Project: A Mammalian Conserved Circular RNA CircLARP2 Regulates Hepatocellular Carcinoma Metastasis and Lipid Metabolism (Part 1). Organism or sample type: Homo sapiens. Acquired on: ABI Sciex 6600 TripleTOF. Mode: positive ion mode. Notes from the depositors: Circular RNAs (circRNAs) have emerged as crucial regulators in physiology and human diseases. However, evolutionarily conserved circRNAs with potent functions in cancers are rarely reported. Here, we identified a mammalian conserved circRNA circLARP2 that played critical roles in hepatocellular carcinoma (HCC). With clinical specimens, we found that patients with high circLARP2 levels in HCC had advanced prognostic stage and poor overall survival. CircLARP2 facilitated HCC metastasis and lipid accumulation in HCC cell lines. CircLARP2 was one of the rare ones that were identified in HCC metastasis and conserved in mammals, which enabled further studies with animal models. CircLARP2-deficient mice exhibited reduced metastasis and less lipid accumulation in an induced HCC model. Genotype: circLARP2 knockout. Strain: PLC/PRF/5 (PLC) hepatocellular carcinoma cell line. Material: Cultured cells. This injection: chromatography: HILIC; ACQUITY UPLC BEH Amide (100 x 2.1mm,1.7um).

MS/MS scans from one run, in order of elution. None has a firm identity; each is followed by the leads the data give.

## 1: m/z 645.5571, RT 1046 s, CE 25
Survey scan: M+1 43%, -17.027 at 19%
95.085 1; 147.117 2; 161.132 2 "C12H17+"; 277.213 43 "C16H30NaO2+"; 369.351 6 "C27H45+"; 645.557 100 "C43H74NaO2+ precursor"
A weak lead: CE 16:1, C43H74O2, [M+Na]+.

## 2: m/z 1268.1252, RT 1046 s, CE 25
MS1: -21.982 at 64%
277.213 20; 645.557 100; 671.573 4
Tentative composition C86H148NaO4+. Much of the strong signal is not assigned to this ion.

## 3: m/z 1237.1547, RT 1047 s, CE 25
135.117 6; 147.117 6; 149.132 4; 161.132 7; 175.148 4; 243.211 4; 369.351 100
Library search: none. No confident formula. Fragments with one fitting formula: 161.132 C12H17+, 147.117 C11H15+, 135.117 C10H15+.

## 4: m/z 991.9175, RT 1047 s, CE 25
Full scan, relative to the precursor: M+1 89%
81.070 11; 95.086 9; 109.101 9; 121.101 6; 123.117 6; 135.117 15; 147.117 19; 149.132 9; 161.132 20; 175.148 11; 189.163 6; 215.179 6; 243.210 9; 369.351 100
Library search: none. No confident formula. Fragments with one fitting formula: 161.132 C12H17+, 149.132 C11H17+, 147.117 C11H15+, 135.117 C10H15+, 123.117 C9H15+, 121.101 C9H13+, 109.101 C8H13+, 95.086 C7H11+, 81.070 C6H9+.

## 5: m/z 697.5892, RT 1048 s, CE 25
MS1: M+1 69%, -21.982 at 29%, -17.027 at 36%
95.085 1; 329.245 22 "C20H34NaO2+"; 339.288 1; 341.283 1; 369.351 1; 697.588 100 "C47H78NaO2+ precursor"
Ion C47H78NaO2+, likely [M+Na]+ of C47H78O2; structure open.

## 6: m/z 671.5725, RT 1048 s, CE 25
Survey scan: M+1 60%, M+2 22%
161.133 1; 303.229 35 "C18H32NaO2+"; 369.351 4 "C27H45+"; 671.573 100 "C45H76NaO2+ precursor"
A weak lead: CE 18:2, C45H76O2, [M+Na]+.

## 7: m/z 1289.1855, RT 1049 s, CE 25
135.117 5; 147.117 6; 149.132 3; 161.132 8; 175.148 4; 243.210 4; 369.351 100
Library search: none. No confident formula. Fragments with one fitting formula: 161.132 C12H17+, 147.117 C11H15+, 135.117 C10H15+.

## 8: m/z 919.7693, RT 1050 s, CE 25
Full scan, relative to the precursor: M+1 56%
81.070 1 "C6H9+"; 83.086 1 "C6H11+"; 95.086 2 "C7H11+"; 109.101 1 "C8H13+"; 603.534 2; 611.501 1 "C38H68NaO4+"; 615.532 3 "C38H72NaO4+"; 617.546 1; 623.499 1; 625.515 3; 637.515 7 "C40H70NaO4+"; 639.529 1; 651.530 1; 919.770 100 "C58H104NaO6+ precursor"
Tentative composition C58H104NaO6+.

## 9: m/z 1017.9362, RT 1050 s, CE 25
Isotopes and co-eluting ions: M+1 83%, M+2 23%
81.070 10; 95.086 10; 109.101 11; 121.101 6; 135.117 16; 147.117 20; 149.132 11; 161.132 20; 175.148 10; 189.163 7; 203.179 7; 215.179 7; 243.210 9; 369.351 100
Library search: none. No confident formula. Fragments with one fitting formula: 161.132 C12H17+, 149.132 C11H17+, 147.117 C11H15+, 135.117 C10H15+, 121.101 C9H13+, 109.101 C8H13+, 95.086 C7H11+, 81.070 C6H9+.

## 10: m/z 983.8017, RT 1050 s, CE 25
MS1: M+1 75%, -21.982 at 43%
81.070 1 "C6H9+"; 95.086 1 "C7H11+"; 109.101 1 "C8H13+"; 381.276 1 "C24H38NaO2+"; 577.518 1 "C35H70NaO4+"; 599.499 2; 603.534 2; 625.515 4 "C39H70NaO4+"; 673.513 1; 679.565 3; 701.546 10 "C45H74NaO4+"; 705.582 1; 727.562 2 "C47H76NaO4+"; 983.802 100 "C63H108NaO6+ precursor"
Tentative composition C63H108NaO6+.

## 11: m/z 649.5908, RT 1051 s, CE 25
79.055 61 "C6H7+"; 81.070 99 "C6H9+"; 83.086 52 "C6H11+"; 91.055 71 "C7H7+"; 93.070 73 "C7H9+"; 95.086 100 "C7H11+"; 97.101 43 "C7H13+"; 105.070 42 "C8H9+"; 107.086 44 "C8H11+"; 109.101 58 "C8H13+"; 119.086 45 "C9H11+"; 121.101 68 "C9H13+"; 131.085 55 "C10H11+"; 135.117 48 "C10H15+"
Tentative composition C45H77O2+. The call may need more than this one scan. The spectrum may be mixed.

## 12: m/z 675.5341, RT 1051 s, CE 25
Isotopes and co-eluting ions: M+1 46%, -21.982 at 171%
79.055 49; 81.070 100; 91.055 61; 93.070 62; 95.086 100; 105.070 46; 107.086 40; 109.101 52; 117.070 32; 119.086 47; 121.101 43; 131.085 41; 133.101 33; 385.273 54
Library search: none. No confident formula. Fragments with one fitting formula: 133.101 C10H13+, 131.085 C10H11+, 121.101 C9H13+, 119.086 C9H11+, 117.070 C9H9+, 109.101 C8H13+, 107.086 C8H11+, 105.070 C8H9+, 95.086 C7H11+, 93.070 C7H9+, 91.055 C7H7+, 81.070 C6H9+, 79.055 C6H7+. Often a marker: 91.055 (benzyl or tropylium); isomers are possible.

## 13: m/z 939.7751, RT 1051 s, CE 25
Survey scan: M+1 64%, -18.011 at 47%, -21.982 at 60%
80.948 1; 81.070 1 "C6H9+"; 83.086 1 "C6H11+"; 85.101 1 "C6H13+"; 95.086 1 "C7H11+"; 97.101 1 "C7H13+"; 111.117 1 "C8H15+"; 351.229 1; 589.554 1 "C37H74NaO3+"; 594.552 1; 611.534 1; 657.520 2; 881.752 1; 939.774 100 "C61H104NaO5+ precursor"
Tentative composition C61H104NaO5+. Another ion of the same compound would help confirm this.

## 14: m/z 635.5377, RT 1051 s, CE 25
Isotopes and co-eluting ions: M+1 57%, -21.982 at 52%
81.070 28 "C6H9+"; 83.086 91 "C6H11+"; 85.102 22 "C6H13+"; 93.070 9 "C7H9+"; 95.086 29 "C7H11+"; 97.101 100 "C7H13+"; 109.101 21 "C8H13+"; 111.117 50 "C8H15+"; 121.101 9 "C9H13+"; 123.117 11 "C9H15+"; 125.132 14 "C9H17+"; 135.117 9 "C10H15+"; 307.299 11 "C21H39O+"; 635.537 77 "C43H71O3+ precursor"
Tentative composition C43H71O3+.

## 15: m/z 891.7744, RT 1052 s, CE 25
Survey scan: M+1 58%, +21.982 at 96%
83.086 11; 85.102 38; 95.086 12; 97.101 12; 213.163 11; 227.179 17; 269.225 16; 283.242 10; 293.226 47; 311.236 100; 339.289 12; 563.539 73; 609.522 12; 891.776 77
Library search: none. No confident formula. Fragments with one fitting formula: 97.101 C7H13+, 95.086 C7H11+, 85.102 C6H13+, 83.086 C6H11+.

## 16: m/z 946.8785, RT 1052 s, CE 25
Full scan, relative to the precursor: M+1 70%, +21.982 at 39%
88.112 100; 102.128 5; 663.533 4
Tentative composition C60H116NO6+. A better scan would help confirm this.

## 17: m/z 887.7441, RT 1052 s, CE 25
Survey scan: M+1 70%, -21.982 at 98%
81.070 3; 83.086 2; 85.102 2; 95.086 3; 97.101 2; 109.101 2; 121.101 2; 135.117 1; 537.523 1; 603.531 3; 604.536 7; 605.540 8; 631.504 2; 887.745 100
Tentative composition C57H100NaO5+. Another ion of the same compound would help confirm this.

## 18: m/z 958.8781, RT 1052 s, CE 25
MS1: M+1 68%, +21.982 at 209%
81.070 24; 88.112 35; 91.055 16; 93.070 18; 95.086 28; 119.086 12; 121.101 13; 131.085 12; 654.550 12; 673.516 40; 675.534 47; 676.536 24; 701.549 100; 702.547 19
Tentative composition C61H116NO6+.

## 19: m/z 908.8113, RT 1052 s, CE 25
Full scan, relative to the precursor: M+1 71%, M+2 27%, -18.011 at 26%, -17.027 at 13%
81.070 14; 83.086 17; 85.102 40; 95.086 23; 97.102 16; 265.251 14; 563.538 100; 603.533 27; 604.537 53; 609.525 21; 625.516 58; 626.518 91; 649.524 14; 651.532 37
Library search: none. No confident formula. Fragments with one fitting formula: 97.102 C7H13+, 95.086 C7H11+, 85.102 C6H13+, 83.086 C6H11+, 81.070 C6H9+.

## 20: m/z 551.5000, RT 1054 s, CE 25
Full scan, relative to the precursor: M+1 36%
81.070 12 "C6H9+"; 83.086 11 "C6H11+"; 85.102 14 "C6H13+"; 95.086 19 "C7H11+"; 97.101 7 "C7H13+"; 99.117 2 "C7H15+"; 109.101 13 "C8H13+"; 111.117 3 "C8H15+"; 123.117 7 "C9H15+"; 137.132 4 "C10H17+"; 151.148 2 "C11H19+"; 221.226 2 "C16H29+"; 239.236 14 "C16H31O+"; 551.502 100 "C35H67O4+ precursor"
Ion formula C35H67O4+; adduct and structure open.

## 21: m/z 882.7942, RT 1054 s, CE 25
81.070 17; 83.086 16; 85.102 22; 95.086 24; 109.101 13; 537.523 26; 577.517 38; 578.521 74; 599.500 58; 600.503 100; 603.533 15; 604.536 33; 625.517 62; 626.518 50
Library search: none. No confident formula. Fragments with one fitting formula: 109.101 C8H13+, 95.086 C7H11+, 85.102 C6H13+, 83.086 C6H11+, 81.070 C6H9+. The spectrum may be mixed.

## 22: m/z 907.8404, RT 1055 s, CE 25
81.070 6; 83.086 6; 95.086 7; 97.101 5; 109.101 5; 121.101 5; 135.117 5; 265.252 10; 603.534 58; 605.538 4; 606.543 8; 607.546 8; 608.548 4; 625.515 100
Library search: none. No confident formula. Fragments with one fitting formula: 121.101 C9H13+, 109.101 C8H13+, 95.086 C7H11+, 83.086 C6H11+, 81.070 C6H9+. The spectrum may be mixed.

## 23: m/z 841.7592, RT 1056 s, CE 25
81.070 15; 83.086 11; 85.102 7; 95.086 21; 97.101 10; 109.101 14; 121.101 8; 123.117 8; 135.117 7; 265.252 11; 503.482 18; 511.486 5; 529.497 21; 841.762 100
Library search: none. No confident formula. Fragments with one fitting formula: 135.117 C10H15+, 123.117 C9H15+, 121.101 C9H13+, 109.101 C8H13+, 97.101 C7H13+, 95.086 C7H11+, 85.102 C6H13+, 83.086 C6H11+, 81.070 C6H9+.

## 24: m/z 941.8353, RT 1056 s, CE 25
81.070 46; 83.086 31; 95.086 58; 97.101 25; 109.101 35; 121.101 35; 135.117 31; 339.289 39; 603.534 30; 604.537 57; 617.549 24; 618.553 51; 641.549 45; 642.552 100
Ion formula C60H110NO6+; adduct and structure open. What was isolated is the M+1 isotope of that ion.

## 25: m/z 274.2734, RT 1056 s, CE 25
106.086 1 "C4H12NO2+"; 256.263 1 "C16H34NO+"; 274.273 100 "C16H36NO2+ precursor"
Ion formula C16H36NO2+; adduct and structure open. Another ion of the same compound would help confirm this.

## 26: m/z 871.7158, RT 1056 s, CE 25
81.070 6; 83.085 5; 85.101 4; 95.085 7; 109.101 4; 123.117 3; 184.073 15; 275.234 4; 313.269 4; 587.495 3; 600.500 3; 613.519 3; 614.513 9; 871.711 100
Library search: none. No confident formula. Fragments with one fitting formula: 123.117 C9H15+, 109.101 C8H13+, 95.085 C7H11+, 85.101 C6H13+, 83.085 C6H11+, 81.070 C6H9+.

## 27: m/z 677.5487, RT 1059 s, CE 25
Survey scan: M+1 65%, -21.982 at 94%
79.055 14 "C6H7+"; 81.070 25 "C6H9+"; 83.086 13 "C6H11+"; 91.055 19 "C7H7+"; 93.070 18 "C7H9+"; 95.086 27 "C7H11+"; 107.086 11 "C8H11+"; 109.101 15 "C8H13+"; 119.086 12 "C9H11+"; 121.101 18 "C9H13+"; 131.085 14 "C10H11+"; 135.117 13 "C10H15+"; 339.289 34 "C21H39O3+"; 677.548 100 "C45H73O4+ precursor"
Tentative composition C45H73O4+.

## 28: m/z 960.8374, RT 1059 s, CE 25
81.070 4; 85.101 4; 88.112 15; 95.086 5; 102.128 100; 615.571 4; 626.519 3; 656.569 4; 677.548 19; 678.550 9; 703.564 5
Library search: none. No confident formula. Fragments with one fitting formula: 102.128 C6H16N+, 95.086 C7H11+, 88.112 C5H14N+. The spectrum may be mixed.

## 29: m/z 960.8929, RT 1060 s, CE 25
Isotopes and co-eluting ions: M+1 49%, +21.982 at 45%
81.070 5 "C6H9+"; 85.102 5 "C6H13+"; 88.112 18; 95.086 7 "C7H11+"; 102.128 100; 109.101 3; 121.101 4; 615.568 4; 626.519 4; 656.569 4; 675.529 3; 677.549 22; 678.550 11; 703.564 7
Tentative composition C61H118NO6+. A better scan would help confirm this.
